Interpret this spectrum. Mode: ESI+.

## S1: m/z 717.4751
[67.054, 4] = C5H7+; [69.070, 5] = C5H9+; [70.065, 100] = C4H8N+; [71.068, 4];
[79.054, 3]; [81.070, 7] = C6H9+; [83.085, 3]; [95.086, 7] = C7H11+;
[97.076, 5] = C5H9N2+; [109.101, 2]; [113.071, 3]; [115.087, 79] = C5H11N2O+;
[116.071, 19]; [116.090, 3]; [133.098, 3]; [137.069, 3];
[141.066, 3]; [159.076, 3]; [279.269, 2]; [291.269, 10] = C20H35O+;
[348.326, 2]; [387.338, 7]; [405.348, 72]; [406.334, 10];
[406.350, 13]; [407.336, 2]; [411.358, 6]; [423.358, 55];
[424.362, 10]; [441.370, 8]; [442.372, 2]; [577.517, 3];
[701.619, 10]; [702.623, 3]; [715.596, 13]; [717.476, 24] = C42H67N2NaO4P+ (precursor)
What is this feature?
Ion formula probably C42H67N2NaO4P+. A better scan would help confirm this. It comes off at 1115 s.

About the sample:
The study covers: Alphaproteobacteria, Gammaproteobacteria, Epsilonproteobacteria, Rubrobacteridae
Mass spectrometer: maXis
Study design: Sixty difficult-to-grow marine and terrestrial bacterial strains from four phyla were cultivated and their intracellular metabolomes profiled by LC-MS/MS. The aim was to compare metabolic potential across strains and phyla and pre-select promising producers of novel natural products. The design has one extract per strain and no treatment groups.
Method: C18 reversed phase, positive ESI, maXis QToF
Material: bacterial cells
Extract: acetone extract of biomass
Title: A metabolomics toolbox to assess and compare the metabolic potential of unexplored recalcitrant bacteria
